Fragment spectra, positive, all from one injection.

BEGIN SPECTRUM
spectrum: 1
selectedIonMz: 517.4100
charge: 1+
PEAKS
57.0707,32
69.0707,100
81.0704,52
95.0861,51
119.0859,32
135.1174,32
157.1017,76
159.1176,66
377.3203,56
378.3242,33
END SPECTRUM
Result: Fragments with one fitting formula: 159.1176 C12H15+, 157.1017 C12H13+, 119.0859 C9H11+, 95.0861 C7H11+, 81.0704 C6H9+, 69.0707 C5H9+, 57.0707 C4H9+. Formula: undetermined. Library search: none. It comes off at 8.7 min.

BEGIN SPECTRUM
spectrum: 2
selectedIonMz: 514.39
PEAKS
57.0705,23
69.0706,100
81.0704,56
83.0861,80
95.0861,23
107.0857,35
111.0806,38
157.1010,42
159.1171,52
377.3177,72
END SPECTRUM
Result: Fragments with one fitting formula: 159.1171 C12H15+, 157.1010 C12H13+, 111.0806 C7H11O+, 107.0857 C8H11+, 95.0861 C7H11+, 83.0861 C6H11+, 81.0704 C6H9+, 69.0706 C5H9+, 57.0705 C4H9+. Formula: undetermined. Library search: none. It comes off at 8.7 min.

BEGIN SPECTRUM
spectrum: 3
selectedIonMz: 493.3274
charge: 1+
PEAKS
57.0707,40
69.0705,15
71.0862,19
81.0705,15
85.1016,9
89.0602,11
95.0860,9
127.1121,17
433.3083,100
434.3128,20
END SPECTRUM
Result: Fragments with one fitting formula: 127.1121 C8H15O+, 95.0860 C7H11+, 89.0602 C4H9O2+, 85.1016 C6H13+, 81.0705 C6H9+, 71.0862 C5H11+, 69.0705 C5H9+, 57.0707 C4H9+. Formula: undetermined. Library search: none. It comes off at 8.7 min.

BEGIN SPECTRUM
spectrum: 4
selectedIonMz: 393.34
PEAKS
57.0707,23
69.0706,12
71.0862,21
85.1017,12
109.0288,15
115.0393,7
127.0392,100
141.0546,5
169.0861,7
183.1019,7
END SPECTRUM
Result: Fragments with one fitting formula: 127.0392 C6H7O3+, 115.0393 C5H7O3+, 109.0288 C6H5O2+, 85.1017 C6H13+, 71.0862 C5H11+, 69.0706 C5H9+, 57.0707 C4H9+. Formula: undetermined. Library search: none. It comes off at 8.7 min.

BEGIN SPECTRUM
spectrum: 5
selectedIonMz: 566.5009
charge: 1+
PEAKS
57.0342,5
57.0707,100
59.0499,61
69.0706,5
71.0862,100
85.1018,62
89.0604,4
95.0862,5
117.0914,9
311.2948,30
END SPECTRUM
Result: Fragments with one fitting formula: 117.0914 C6H13O2+, 95.0862 C7H11+, 85.1018 C6H13+, 71.0862 C5H11+, 69.0706 C5H9+, 59.0499 C3H7O+, 57.0707 C4H9+, 57.0342 C3H5O+. Formula: undetermined. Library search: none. It comes off at 8.7 min.

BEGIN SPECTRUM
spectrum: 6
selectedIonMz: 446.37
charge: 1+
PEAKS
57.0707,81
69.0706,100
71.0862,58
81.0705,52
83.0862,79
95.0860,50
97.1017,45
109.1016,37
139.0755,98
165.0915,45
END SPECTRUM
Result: Fragments with one fitting formula: 109.1016 C8H13+, 97.1017 C7H13+, 95.0860 C7H11+, 83.0862 C6H11+, 81.0705 C6H9+, 71.0862 C5H11+, 69.0706 C5H9+, 57.0707 C4H9+. Formula: undetermined. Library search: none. It comes off at 8.7 min.

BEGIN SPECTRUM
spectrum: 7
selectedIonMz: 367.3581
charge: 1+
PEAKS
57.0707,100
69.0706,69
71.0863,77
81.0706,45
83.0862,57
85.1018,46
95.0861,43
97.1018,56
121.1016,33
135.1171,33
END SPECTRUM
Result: Fragments with one fitting formula: 97.1018 C7H13+, 95.0861 C7H11+, 85.1018 C6H13+, 83.0862 C6H11+, 81.0706 C6H9+, 71.0863 C5H11+, 69.0706 C5H9+, 57.0707 C4H9+. Formula: undetermined. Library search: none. It comes off at 8.7 min.

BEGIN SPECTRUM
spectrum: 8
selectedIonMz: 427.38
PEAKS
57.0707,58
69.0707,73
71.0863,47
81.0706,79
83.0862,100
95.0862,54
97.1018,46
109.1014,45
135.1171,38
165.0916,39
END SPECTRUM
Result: Fragments with one fitting formula: 109.1014 C8H13+, 97.1018 C7H13+, 95.0862 C7H11+, 83.0862 C6H11+, 81.0706 C6H9+, 71.0863 C5H11+, 69.0707 C5H9+, 57.0707 C4H9+. Formula: undetermined. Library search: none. It comes off at 8.7 min.

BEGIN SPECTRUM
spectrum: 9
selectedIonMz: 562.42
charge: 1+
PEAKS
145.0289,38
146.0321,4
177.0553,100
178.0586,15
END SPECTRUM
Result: Tentative composition C34H57O6+. What was isolated is the M+1 isotope of that ion. It comes off at 8.7 min.

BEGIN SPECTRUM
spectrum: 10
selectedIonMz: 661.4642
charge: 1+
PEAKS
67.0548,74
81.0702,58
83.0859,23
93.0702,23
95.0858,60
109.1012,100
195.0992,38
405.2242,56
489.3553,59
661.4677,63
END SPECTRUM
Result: Fragments with one fitting formula: 109.1012 C8H13+, 95.0858 C7H11+, 93.0702 C7H9+, 83.0859 C6H11+, 81.0702 C6H9+, 67.0548 C5H7+. Formula: undetermined. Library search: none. It comes off at 8.8 min.

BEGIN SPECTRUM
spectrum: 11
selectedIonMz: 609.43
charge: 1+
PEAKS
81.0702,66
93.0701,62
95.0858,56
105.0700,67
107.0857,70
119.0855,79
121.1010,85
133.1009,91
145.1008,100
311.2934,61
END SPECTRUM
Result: Fragments with one fitting formula: 145.1008 C11H13+, 119.0855 C9H11+, 107.0857 C8H11+, 105.0700 C8H9+, 95.0858 C7H11+, 93.0701 C7H9+, 81.0702 C6H9+. Formula: undetermined. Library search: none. It comes off at 8.8 min.

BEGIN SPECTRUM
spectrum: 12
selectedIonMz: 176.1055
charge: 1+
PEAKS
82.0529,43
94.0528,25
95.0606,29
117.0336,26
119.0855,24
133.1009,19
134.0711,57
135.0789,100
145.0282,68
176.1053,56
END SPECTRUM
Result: Fragments with one fitting formula: 134.0711 C7H8N3+, 119.0855 C9H11+. Formula: undetermined. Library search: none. It comes off at 8.8 min.

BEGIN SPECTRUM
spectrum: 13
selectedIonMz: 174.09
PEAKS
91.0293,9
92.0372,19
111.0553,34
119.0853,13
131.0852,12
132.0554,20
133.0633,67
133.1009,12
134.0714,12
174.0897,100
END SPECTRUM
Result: Fragments with one fitting formula: 134.0714 C7H8N3+, 132.0554 C7H6N3+, 131.0852 C10H11+, 119.0853 C9H11+. Formula: undetermined. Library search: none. It comes off at 8.8 min.

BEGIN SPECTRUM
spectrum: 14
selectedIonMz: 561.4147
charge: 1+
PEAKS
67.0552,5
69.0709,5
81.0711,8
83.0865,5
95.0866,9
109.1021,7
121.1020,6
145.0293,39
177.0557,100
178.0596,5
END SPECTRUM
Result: Fragments with one fitting formula: 109.1021 C8H13+. Formula: undetermined. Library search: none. It comes off at 8.8 min.

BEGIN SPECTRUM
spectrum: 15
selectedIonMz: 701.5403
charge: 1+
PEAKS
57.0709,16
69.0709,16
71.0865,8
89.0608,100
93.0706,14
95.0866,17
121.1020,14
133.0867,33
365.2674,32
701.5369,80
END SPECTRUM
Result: Fragments with one fitting formula: 93.0706 C7H9+. Formula: undetermined. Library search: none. It comes off at 8.8 min.

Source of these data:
Sample origin: Euphorbiaceae
Instrument: Q-Exactive Plus
Preparation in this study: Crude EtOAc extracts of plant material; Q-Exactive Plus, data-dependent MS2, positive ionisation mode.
Setting: New Caledonia
Extract: ethyl acetate
Material: plant crude extract
Method: Q-Exactive Plus, ddMS2, positive mode
Study: New Caledonian Euphorbiaceae part1
Accession: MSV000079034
